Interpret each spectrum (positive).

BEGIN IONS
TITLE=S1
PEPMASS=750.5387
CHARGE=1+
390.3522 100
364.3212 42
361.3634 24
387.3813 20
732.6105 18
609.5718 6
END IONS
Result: Ion formula C43H77NO7P+; adduct and structure open. A better scan would help confirm this. Retention time: 20.0 min.

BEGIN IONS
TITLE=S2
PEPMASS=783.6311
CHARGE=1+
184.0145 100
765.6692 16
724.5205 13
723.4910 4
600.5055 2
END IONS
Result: Probably SM 40:3;O2, C45H87N2O6P, as [M+H]+. A better scan would help confirm this. Confidence 0.78. Retention time: 20.4 min.

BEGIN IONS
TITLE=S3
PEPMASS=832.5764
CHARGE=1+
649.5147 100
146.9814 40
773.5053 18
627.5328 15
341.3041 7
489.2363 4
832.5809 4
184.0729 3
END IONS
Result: Neutral losses: C3H9N to 773.5053. Fragment formulas: 773.5053 C43H75NaO8P+, 627.5328 C41H71O4+, 341.3041 C21H41O3+, 146.9814 C2H5NaO4P+. A weak lead: PC 38:4, C46H84NO8P, [M+Na]+. Confidence 0.50. Retention time: 20.5 min.

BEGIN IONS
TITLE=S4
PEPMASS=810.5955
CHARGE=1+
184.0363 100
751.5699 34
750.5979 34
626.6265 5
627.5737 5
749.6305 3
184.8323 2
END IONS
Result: C46H85NO8P+; most likely C46H84NO8P as [M+H]+. No structure assigned. Class: Glycerophospholipids. A better scan would help confirm this. Confidence 0.92. Retention time: 20.6 min.

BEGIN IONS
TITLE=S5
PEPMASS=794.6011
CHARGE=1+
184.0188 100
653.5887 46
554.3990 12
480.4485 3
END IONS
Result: Ion formula probably C46H85NO7P+. Much of the strong signal is not assigned to this ion. Retention time: 20.8 min.

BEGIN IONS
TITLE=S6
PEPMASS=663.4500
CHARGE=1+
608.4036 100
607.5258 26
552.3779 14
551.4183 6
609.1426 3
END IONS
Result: Ion formula C42H64O4P+; adduct and structure open. A better scan would help confirm this. Retention time: 20.9 min.

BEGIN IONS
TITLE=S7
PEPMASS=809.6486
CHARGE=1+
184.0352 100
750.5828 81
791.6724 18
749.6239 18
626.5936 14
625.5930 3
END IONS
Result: Ion formula probably C47H90N2O6P+. A better scan would help confirm this. Retention time: 20.9 min.

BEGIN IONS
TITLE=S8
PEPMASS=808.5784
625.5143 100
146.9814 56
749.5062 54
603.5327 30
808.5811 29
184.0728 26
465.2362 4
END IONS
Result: Neutral losses: C3H9N to 749.5062. Fragment formulas: 749.5062 C41H75NaO8P+, 603.5327 C39H71O4+, 146.9814 C2H5NaO4P+. Ion formula probably C44H84NNaO8P+. Class: Glycerophospholipids. Confidence 0.64. Retention time: 20.9 min.

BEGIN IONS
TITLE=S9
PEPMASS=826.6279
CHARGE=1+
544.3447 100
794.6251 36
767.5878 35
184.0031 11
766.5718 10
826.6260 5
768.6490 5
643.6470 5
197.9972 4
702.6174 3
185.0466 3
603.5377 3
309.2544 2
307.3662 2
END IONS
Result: Ion formula C47H89NO8P+; adduct and structure open. A better scan would help confirm this. Retention time: 21.0 min.

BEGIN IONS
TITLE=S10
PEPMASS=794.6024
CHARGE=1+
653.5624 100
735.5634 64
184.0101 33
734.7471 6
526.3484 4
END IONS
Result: Ion formula probably C46H85NO7P+. A better scan would help confirm this. Confidence 0.69. Retention time: 21.4 min.

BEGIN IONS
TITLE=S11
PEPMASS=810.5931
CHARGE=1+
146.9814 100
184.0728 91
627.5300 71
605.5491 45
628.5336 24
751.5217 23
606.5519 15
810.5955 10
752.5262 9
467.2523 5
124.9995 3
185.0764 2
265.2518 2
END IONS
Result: Neutral losses: C3H9N to 751.5217. Ion formula probably C44H86NNaO8P+. A better scan would help confirm this. Confidence 0.79. Retention time: 21.8 min.

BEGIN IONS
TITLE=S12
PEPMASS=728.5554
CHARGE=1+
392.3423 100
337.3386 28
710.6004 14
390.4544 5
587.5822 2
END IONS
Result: Probably PE 36:1, C41H80NO8P, as [M+H-H2O]+. A better scan would help confirm this. Confidence 0.75. Retention time: 21.8 min.

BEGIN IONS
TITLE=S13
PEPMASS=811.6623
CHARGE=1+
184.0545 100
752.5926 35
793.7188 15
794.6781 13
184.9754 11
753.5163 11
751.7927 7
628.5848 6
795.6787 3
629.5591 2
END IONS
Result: Neutral losses: C3H9N to 752.5926. Ion formula probably C47H92N2O6P+. A better scan would help confirm this. Much of the strong signal is not assigned to this ion. Retention time: 21.9 min.

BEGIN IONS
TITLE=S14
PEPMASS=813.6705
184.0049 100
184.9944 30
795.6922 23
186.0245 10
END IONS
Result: Ion formula probably C47H92N2O6P+. What was isolated is the M+2 isotope of that ion. Retention time: 22.0 min.

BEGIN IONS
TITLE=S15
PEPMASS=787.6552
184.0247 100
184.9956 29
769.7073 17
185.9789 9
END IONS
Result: A weak lead: SM 40:2;O2, C45H89N2O6P, [M+H]+. What was isolated is the M+2 isotope of that ion. Confidence 0.54. Retention time: 22.1 min.

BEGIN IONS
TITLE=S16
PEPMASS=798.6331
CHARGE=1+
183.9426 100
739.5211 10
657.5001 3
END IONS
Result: Ion formula probably C46H89NO7P+. A better scan would help confirm this. Much of the strong signal is not assigned to this ion. Retention time: 22.2 min.

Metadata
Mass spectrometer: LTQ Velos ETD
Method: LC-MS/MS lipidomics positive mode
Run type: pooled QC
Project: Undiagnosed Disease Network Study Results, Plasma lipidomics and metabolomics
